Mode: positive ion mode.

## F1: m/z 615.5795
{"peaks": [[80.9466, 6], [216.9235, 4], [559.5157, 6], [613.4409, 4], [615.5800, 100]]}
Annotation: Likely inorganic or metal-containing ion. (p = 0.80). It comes off at 11.9 min.

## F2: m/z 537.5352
{"peaks": [[281.2943, 16], [282.2804, 100, "C18H36NO+"], [283.2795, 19], [299.3063, 28, "C18H39N2O+"], [318.7925, 25], [336.7993, 13], [363.7953, 18], [381.7957, 11], [426.7955, 8], [471.7913, 9]]}
Annotation: [M+H]+ of C34H68N2O2; a weak lead is N-[2-(hexadecanoylamino)ethyl]hexadecanamide, CCCCCCCCCCCCCCCC(=O)NCCNC(=O)CCCCCCCCCCCCCCC or something close to it. Class: Fatty Acyls. (p = 0.65). It comes off at 11.0 min.
Structure candidates for C34H68N2O2 [M+H]+, most likely first: 0.65 N-[2-(hexadecanoylamino)ethyl]hexadecanamide, CCCCCCCCCCCCCCCC(=O)NCCNC(=O)CCCCCCCCCCCCCCC | 0.35 other

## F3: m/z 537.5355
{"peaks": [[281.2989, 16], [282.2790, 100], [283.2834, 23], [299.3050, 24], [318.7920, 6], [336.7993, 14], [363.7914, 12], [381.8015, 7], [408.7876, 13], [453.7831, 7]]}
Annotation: [M+H]+ of C34H68N2O2; a weak lead is N-[2-(hexadecanoylamino)ethyl]hexadecanamide, CCCCCCCCCCCCCCCC(=O)NCCNC(=O)CCCCCCCCCCCCCCC or something close to it. It comes off at 10.5 min.

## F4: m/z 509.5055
{"peaks": [[226.2153, 24], [253.2640, 16, "C16H33N2+"], [254.2491, 100, "C16H32NO+"], [255.2516, 20], [271.2740, 15], [281.2933, 12], [282.2806, 100, "C18H36NO+"], [283.2826, 24], [299.3054, 15, "C18H39N2O+"], [310.3097, 18]]}
Annotation: Likely N-[2-(tetradecanoylamino)ethyl]hexadecanamide, CCCCCCCCCCCCCCCC(=O)NCCNC(=O)CCCCCCCCCCCCC or a close isomer (C32H64N2O2, [M+H]+). This scan alone may not settle the call. (p = 0.71). It comes off at 10.7 min.
Structure candidates for C32H64N2O2 [M+H]+, most likely first: 0.71 N-[2-(tetradecanoylamino)ethyl]hexadecanamide, CCCCCCCCCCCCCCCC(=O)NCCNC(=O)CCCCCCCCCCCCC | 0.29 other

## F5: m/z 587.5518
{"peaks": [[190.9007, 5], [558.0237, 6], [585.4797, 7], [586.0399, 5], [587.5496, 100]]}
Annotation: Likely inorganic or metal-containing ion. This scan alone may not settle the call. (p = 0.78). It comes off at 11.1 min.

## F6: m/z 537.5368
{"peaks": [[281.2950, 31, "C18H37N2+"], [282.2797, 100, "C18H36NO+"], [283.2845, 19], [299.3044, 26], [318.7877, 9], [336.8022, 10], [355.0735, 14], [363.7910, 15], [365.1699, 12], [408.7828, 10]]}
Annotation: [M+H]+ of C34H68N2O2; a weak lead is N-[2-(hexadecanoylamino)ethyl]hexadecanamide, CCCCCCCCCCCCCCCC(=O)NCCNC(=O)CCCCCCCCCCCCCCC or something close to it. Class: Fatty Acyls. (p = 0.63). It comes off at 10.0 min.
Structure candidates for C34H68N2O2 [M+H]+, most likely first: 0.63 N-[2-(hexadecanoylamino)ethyl]hexadecanamide, CCCCCCCCCCCCCCCC(=O)NCCNC(=O)CCCCCCCCCCCCCCC | 0.37 other

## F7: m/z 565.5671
{"peaks": [[281.2954, 18, "C18H37N2+"], [282.2800, 100, "C18H36NO+"], [283.2840, 22], [299.3060, 24, "C18H39N2O+"], [300.3087, 6], [309.3273, 19, "C20H41N2+"], [310.3115, 99, "C20H40NO+"], [311.3145, 23], [327.3375, 23, "C20H43N2O+"], [565.5656, 9, "C36H73N2O2+ precursor"]]}
Annotation: Likely N-[2-(hexadecanoylamino)ethyl]octadecanamide, CCCCCCCCCCCCCCCCCC(=O)NCCNC(=O)CCCCCCCCCCCCCCC or a close isomer (C36H72N2O2, [M+H]+). Class: Fatty Acyls. (p = 0.73). It comes off at 10.0 min.
Structure candidates for C36H72N2O2 [M+H]+, most likely first: 0.73 N-[2-(hexadecanoylamino)ethyl]octadecanamide, CCCCCCCCCCCCCCCCCC(=O)NCCNC(=O)CCCCCCCCCCCCCCC | 0.27 other

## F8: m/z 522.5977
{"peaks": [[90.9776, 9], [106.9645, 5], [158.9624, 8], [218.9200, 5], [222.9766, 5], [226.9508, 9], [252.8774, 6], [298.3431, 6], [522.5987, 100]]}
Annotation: Best ion formula, uncertain: C36H76N+. It comes off at 12.1 min.

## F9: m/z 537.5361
{"peaks": [[281.2957, 16, "C18H37N2+"], [282.2802, 100, "C18H36NO+"], [283.2832, 20], [299.3064, 23, "C18H39N2O+"], [300.3089, 4]]}
Annotation: [M+H]+ of C34H68N2O2; a weak lead is N-[2-(hexadecanoylamino)ethyl]hexadecanamide, CCCCCCCCCCCCCCCC(=O)NCCNC(=O)CCCCCCCCCCCCCCC or something close to it. Class: Fatty Acyls. (p = 0.68). It comes off at 11.5 min.
Structure candidates for C34H68N2O2 [M+H]+, most likely first: 0.68 N-[2-(hexadecanoylamino)ethyl]hexadecanamide, CCCCCCCCCCCCCCCC(=O)NCCNC(=O)CCCCCCCCCCCCCCC | 0.32 other

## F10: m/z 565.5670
{"peaks": [[281.2937, 21], [282.2798, 100, "C18H36NO+"], [283.2838, 20], [299.3062, 20, "C18H39N2O+"], [309.3260, 17, "C20H41N2+"], [310.3119, 86, "C20H40NO+"], [311.3134, 21], [327.3383, 23, "C20H43N2O+"], [328.3367, 6], [565.5668, 5, "C36H73N2O2+ precursor"]]}
Annotation: Likely N-[2-(hexadecanoylamino)ethyl]octadecanamide, CCCCCCCCCCCCCCCCCC(=O)NCCNC(=O)CCCCCCCCCCCCCCC or a close isomer (C36H72N2O2, [M+H]+). Class: Fatty Acyls. (p = 0.73). It comes off at 10.6 min.
Structure candidates for C36H72N2O2 [M+H]+, most likely first: 0.73 N-[2-(hexadecanoylamino)ethyl]octadecanamide, CCCCCCCCCCCCCCCCCC(=O)NCCNC(=O)CCCCCCCCCCCCCCC | 0.27 other

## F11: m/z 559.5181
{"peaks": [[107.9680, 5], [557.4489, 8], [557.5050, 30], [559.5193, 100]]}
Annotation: Likely inorganic or metal-containing ion. This scan alone may not settle the call. (p = 0.78). It comes off at 11.2 min.

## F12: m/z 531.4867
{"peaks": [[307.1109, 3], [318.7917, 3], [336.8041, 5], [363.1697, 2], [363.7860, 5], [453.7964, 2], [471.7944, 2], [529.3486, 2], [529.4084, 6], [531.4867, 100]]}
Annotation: Composition C32H64N2NaO2+; not identified further. Another ion of the same compound would help confirm this. It comes off at 10.7 min.

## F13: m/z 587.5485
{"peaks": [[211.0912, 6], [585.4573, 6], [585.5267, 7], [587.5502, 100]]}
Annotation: Likely inorganic or metal-containing ion. This scan alone may not settle the call. (p = 0.78). It comes off at 11.6 min.

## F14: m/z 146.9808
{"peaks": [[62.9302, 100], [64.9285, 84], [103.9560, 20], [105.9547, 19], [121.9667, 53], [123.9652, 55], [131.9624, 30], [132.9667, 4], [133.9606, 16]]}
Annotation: Likely inorganic or metal-containing ion. (p = 0.80). It comes off at 11.8 min.

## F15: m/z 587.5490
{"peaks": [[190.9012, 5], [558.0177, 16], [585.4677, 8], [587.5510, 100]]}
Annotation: Composition C36H72N2NaO2+; not identified further. Another ion of the same compound would help confirm this. It comes off at 10.6 min.

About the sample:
Organism: Acinonyx jubatus
Acquired on: maXis
Preparation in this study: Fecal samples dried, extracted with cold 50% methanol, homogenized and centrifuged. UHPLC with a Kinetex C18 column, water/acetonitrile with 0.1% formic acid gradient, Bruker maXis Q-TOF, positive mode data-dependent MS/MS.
Method: C18 UHPLC, maXis Q-TOF, positive mode
Treatment: beef-only diet
Extract: 50% methanol
Material: feces
Title: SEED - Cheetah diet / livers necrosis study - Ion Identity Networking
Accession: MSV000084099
